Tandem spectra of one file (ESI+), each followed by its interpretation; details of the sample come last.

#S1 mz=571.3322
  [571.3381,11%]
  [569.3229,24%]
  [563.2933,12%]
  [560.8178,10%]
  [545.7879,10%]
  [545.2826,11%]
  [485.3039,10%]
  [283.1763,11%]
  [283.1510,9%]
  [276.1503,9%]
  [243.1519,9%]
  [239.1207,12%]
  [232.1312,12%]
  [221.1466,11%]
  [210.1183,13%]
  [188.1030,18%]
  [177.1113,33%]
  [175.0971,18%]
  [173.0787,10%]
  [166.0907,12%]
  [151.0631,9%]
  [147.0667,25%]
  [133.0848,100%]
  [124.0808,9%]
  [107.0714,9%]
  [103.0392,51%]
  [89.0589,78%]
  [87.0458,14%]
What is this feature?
Best ion formula, uncertain: C26H51O13+. This ion alone may not settle the call. (p = 0.50). Elutes at 3.5 min.
Peaks: 89.0589 = C4H9O2+ | 103.0392 = C4H7O3+ | 133.0848 = C6H13O3+ | 175.0971 = C8H15O4+ | 177.1113 = C8H17O4+ | 571.3381 = precursor

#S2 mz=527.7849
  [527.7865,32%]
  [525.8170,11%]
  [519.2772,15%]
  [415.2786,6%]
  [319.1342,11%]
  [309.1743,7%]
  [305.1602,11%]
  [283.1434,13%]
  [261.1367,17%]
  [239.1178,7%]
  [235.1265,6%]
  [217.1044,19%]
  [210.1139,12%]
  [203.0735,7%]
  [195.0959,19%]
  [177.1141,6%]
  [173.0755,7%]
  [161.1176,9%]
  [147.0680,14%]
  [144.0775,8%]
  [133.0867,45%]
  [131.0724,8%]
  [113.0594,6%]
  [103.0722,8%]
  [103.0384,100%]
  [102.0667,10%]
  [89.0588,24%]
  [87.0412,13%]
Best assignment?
Low-mass fragments fit 113.0594 C6H9O2+, 103.0384 C4H7O3+. No confident formula. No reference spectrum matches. Elutes at 3.5 min.

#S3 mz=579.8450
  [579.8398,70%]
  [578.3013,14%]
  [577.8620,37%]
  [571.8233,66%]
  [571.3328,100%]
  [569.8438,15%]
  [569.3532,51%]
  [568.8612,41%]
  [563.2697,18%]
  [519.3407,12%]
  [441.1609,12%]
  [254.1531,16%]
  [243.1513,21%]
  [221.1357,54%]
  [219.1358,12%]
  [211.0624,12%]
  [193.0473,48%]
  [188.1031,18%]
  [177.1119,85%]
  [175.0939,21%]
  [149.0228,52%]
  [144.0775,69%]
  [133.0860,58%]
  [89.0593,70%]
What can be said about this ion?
Low-mass fragments fit 133.0860 C6H13O3+, 89.0593 C4H9O2+. Often a marker: 133.0860 (polyethylene glycol unit), 89.0593 (polyethylene glycol unit); isomers are possible. No confident formula. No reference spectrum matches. Elutes at 3.5 min.

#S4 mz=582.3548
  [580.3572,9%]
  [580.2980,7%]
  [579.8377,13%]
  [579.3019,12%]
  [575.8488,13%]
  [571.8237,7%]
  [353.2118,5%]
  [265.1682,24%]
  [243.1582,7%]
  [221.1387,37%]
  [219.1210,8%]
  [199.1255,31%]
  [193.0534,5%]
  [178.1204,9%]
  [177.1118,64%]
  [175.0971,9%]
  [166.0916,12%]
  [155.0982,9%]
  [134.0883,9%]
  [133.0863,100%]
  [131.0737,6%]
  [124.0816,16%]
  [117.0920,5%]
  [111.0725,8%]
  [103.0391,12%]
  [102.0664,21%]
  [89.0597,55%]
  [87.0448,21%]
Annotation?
Low-mass fragments fit 103.0391 C4H7O3+, 102.0664 C3H8N3O+, 89.0597 C4H9O2+. Often a marker: 89.0597 (polyethylene glycol unit); isomers are possible. No confident formula. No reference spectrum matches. Elutes at 3.6 min.

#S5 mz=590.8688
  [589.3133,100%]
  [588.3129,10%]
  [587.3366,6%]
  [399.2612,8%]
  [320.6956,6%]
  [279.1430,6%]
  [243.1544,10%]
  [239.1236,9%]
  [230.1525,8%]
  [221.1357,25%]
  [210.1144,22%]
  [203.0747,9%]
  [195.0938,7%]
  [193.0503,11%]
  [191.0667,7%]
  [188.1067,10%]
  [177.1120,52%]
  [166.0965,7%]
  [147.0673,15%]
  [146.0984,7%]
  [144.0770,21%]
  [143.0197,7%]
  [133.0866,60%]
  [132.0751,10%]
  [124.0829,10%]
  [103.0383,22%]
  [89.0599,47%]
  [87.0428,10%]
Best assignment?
Low-mass fragments fit 144.0770 C5H10N3O2+, 103.0383 C4H7O3+, 89.0599 C4H9O2+. Often a marker: 89.0599 (polyethylene glycol unit); isomers are possible. No confident formula. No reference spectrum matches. Elutes at 3.6 min.

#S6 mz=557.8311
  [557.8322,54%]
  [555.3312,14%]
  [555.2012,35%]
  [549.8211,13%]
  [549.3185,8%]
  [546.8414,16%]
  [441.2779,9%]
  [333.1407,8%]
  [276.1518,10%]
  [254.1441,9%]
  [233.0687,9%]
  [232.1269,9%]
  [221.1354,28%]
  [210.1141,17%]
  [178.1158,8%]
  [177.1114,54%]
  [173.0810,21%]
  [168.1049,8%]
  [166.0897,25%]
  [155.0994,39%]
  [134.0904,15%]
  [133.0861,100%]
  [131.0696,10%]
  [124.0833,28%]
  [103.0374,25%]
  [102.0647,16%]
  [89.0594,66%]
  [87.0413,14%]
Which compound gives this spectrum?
Low-mass fragments fit 133.0861 C6H13O3+, 131.0696 C6H11O3+, 89.0594 C4H9O2+. Often a marker: 133.0861 (polyethylene glycol unit), 89.0594 (polyethylene glycol unit); isomers are possible. No confident formula. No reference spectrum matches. Elutes at 3.5 min.

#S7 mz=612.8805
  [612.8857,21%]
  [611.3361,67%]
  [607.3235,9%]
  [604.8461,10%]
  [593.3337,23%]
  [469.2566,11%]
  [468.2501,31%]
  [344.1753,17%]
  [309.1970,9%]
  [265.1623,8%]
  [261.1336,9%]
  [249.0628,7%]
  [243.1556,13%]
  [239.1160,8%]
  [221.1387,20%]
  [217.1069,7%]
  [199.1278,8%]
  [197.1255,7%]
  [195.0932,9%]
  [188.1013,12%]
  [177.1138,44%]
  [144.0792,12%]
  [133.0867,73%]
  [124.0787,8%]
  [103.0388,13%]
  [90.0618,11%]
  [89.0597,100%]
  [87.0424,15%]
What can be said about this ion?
Low-mass fragments fit 103.0388 C4H7O3+, 89.0597 C4H9O2+. Often a marker: 89.0597 (polyethylene glycol unit); isomers are possible. No confident formula. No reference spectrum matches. Elutes at 3.6 min.

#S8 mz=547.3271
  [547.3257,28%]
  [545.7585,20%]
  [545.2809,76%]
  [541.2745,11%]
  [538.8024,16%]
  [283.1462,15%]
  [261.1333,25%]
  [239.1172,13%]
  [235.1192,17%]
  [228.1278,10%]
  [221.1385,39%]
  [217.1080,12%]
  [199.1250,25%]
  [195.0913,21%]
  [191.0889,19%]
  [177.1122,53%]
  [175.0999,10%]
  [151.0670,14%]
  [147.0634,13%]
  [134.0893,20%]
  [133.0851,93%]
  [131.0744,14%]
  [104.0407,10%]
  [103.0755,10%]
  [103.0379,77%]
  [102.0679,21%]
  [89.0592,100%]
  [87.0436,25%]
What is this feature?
Low-mass fragments fit 103.0755 C5H11O2+, 89.0592 C4H9O2+, 87.0436 C4H7O2+. Often a marker: 89.0592 (polyethylene glycol unit); isomers are possible. No confident formula. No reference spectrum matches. Elutes at 3.5 min.

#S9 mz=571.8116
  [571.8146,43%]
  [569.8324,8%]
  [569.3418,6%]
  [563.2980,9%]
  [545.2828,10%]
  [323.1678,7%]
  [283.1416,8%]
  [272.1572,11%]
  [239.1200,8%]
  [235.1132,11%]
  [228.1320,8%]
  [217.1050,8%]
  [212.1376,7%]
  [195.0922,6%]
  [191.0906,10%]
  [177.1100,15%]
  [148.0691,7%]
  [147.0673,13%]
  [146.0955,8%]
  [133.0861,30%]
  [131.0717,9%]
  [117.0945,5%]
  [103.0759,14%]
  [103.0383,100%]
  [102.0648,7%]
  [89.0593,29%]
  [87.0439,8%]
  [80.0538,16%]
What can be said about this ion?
Low-mass fragments fit 133.0861 C6H13O3+, 103.0383 C4H7O3+, 89.0593 C4H9O2+, 87.0439 C4H7O2+. Often a marker: 133.0861 (polyethylene glycol unit), 89.0593 (polyethylene glycol unit); isomers are possible. No confident formula. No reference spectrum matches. Elutes at 3.6 min.

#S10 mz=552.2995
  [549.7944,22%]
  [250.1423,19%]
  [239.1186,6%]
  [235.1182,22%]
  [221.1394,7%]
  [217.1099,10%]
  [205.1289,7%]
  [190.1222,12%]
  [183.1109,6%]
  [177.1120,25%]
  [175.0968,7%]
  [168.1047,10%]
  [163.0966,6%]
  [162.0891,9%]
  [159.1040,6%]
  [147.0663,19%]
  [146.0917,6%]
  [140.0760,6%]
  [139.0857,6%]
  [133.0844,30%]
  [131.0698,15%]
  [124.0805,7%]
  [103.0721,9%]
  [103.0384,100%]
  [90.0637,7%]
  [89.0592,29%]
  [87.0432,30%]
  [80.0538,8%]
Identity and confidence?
Low-mass fragments fit 163.0966 C7H15O4+, 147.0663 C7H7N4+, 146.0917 C5H12N3O2+, 131.0698 C6H11O3+, 103.0384 C4H7O3+, 89.0592 C4H9O2+. Often a marker: 89.0592 (polyethylene glycol unit); isomers are possible. No confident formula. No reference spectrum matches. Elutes at 3.5 min.

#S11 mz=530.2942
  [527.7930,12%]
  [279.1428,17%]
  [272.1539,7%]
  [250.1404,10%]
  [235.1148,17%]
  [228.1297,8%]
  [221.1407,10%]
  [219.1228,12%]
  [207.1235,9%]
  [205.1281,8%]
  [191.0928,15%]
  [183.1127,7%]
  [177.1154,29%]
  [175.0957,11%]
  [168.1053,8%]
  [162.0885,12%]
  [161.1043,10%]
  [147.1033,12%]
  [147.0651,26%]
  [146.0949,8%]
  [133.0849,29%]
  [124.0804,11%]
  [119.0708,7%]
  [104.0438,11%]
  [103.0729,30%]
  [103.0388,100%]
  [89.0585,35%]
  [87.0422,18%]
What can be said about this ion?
Low-mass fragments fit 147.0651 C6H11O4+, 103.0388 C4H7O3+. No confident formula. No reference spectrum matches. Elutes at 3.5 min.

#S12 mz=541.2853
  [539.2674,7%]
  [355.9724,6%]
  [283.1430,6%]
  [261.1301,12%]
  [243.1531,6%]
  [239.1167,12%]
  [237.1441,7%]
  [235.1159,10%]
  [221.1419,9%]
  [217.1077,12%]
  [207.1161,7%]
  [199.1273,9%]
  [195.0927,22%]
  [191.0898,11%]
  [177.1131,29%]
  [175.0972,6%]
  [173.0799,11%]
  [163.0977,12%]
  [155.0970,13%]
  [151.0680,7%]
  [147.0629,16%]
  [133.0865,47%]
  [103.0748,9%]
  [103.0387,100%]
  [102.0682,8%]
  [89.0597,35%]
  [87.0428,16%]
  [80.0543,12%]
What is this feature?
Low-mass fragments fit 163.0977 C8H11N4+, 103.0748 C5H11O2+, 103.0387 C4H7O3+, 89.0597 C4H9O2+. Often a marker: 89.0597 (polyethylene glycol unit); isomers are possible. No confident formula. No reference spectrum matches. Elutes at 3.5 min.

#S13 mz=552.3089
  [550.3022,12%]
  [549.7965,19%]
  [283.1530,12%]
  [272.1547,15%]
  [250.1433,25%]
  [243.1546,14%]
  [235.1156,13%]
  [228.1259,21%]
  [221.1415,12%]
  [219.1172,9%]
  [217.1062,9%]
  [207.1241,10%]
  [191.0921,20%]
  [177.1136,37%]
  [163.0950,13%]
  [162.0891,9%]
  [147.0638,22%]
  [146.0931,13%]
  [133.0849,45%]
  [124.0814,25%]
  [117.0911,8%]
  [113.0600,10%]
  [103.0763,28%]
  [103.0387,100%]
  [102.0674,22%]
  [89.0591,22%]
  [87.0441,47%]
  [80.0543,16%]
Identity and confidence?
Low-mass fragments fit 117.0911 C6H13O2+, 113.0600 C6H9O2+, 103.0387 C4H7O3+, 89.0591 C4H9O2+, 87.0441 C4H7O2+. Often a marker: 89.0591 (polyethylene glycol unit); isomers are possible. No confident formula. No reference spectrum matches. Elutes at 3.6 min.

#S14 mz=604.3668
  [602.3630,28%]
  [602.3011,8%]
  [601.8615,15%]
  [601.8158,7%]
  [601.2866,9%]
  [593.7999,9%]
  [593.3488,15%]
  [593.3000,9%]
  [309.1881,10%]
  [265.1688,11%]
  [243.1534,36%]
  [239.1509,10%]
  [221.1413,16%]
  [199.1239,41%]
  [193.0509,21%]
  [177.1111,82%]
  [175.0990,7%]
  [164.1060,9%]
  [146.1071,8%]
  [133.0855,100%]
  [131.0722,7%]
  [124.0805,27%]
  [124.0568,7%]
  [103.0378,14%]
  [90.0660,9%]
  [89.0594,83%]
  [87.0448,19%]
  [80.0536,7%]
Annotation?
Best ion formula, uncertain: C30H54NO11+. A better scan would help confirm this. (p = 0.83). Elutes at 3.6 min.
Peaks: 87.0448 = C4H7O2+ | 89.0594 = C4H9O2+ | 103.0378 = C4H7O3+ | 133.0855 = C6H13O3+ | 164.1060 = C10H14NO+ | 177.1111 = C8H17O4+ | 221.1413 = C13H19NO2+• | 239.1509 = C13H21NO3+•

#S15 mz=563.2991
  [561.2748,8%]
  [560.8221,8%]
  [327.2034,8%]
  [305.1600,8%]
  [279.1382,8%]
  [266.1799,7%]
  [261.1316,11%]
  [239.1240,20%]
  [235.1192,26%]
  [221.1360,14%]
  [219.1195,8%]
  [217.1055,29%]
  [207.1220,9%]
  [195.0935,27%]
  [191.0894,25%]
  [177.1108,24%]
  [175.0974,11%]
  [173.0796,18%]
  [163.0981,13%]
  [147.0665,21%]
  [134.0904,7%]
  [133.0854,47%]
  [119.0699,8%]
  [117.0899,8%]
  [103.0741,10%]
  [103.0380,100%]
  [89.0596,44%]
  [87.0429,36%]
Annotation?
Low-mass fragments fit 147.0665 C7H7N4+, 133.0854 C6H13O3+, 119.0699 C5H11O3+, 89.0596 C4H9O2+. Often a marker: 133.0854 (polyethylene glycol unit), 89.0596 (polyethylene glycol unit); isomers are possible. No confident formula. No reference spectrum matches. Elutes at 3.6 min.

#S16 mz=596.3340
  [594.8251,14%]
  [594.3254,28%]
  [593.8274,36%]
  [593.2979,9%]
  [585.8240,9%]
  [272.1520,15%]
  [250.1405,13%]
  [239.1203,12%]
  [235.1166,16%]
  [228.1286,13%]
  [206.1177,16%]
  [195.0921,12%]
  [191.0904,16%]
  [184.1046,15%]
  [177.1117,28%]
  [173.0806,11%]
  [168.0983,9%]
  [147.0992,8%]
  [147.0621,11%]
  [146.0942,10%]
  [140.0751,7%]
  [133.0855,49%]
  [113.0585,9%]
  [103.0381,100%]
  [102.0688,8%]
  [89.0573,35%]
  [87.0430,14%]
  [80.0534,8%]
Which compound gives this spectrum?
Low-mass fragments fit 173.0806 C8H13O4+, 133.0855 C6H13O3+. Often a marker: 133.0855 (polyethylene glycol unit); isomers are possible. No confident formula. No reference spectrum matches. Elutes at 3.6 min.

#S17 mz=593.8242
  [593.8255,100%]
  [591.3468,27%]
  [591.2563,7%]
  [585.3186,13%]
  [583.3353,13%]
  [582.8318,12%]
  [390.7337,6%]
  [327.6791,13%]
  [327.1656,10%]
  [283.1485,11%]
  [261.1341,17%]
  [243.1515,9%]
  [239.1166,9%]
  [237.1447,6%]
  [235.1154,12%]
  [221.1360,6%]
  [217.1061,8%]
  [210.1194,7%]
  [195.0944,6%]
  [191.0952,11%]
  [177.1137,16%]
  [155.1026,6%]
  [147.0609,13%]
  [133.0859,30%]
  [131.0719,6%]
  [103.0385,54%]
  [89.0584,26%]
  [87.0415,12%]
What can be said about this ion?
Low-mass fragments fit 133.0859 C6H13O3+, 103.0385 C4H7O3+. Often a marker: 133.0859 (polyethylene glycol unit); isomers are possible. No confident formula. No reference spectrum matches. Elutes at 3.6 min.

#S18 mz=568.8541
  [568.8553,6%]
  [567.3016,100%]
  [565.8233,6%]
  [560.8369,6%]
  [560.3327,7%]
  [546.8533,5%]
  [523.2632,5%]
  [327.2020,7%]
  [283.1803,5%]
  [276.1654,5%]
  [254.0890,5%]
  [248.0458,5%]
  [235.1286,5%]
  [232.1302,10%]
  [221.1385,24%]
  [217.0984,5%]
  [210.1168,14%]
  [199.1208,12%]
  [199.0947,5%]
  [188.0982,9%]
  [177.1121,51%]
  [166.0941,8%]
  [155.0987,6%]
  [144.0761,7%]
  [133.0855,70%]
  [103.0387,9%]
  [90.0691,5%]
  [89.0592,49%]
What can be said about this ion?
Low-mass fragments fit 144.0761 C5H10N3O2+, 133.0855 C6H13O3+, 103.0387 C4H7O3+, 89.0592 C4H9O2+. Often a marker: 133.0855 (polyethylene glycol unit), 89.0592 (polyethylene glycol unit); isomers are possible. No confident formula. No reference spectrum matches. Elutes at 3.5 min.

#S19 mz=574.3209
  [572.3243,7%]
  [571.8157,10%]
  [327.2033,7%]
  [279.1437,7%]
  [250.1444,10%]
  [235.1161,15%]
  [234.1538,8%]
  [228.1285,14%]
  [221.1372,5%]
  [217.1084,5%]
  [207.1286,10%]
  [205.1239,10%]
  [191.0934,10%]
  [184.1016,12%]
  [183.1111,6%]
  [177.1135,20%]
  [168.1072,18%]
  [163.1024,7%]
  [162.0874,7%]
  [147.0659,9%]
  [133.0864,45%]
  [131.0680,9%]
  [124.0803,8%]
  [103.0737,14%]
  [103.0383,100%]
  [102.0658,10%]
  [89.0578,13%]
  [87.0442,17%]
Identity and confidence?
Best ion formula, uncertain: C28H48NO11+. The call may need more than this one scan. (p = 0.67). Elutes at 3.6 min.
Peaks: 87.0442 = C4H7O2+ | 103.0383 = C4H7O3+ | 133.0864 = C6H13O3+ | 147.0659 = C6H11O4+ | 177.1135 = C11H15NO+• | 221.1372 = C10H21O5+ | 279.1437 = C12H23O7+

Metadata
Species: Homo sapiens
Mass spectrometer: maXis
Study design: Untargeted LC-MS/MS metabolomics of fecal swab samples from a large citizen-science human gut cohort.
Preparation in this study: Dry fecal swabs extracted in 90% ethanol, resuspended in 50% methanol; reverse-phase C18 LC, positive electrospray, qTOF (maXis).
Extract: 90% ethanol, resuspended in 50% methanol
Material: feces
Clinical group: unhealthy (not otherwise specified)
Project: AmericanGut3K dataset
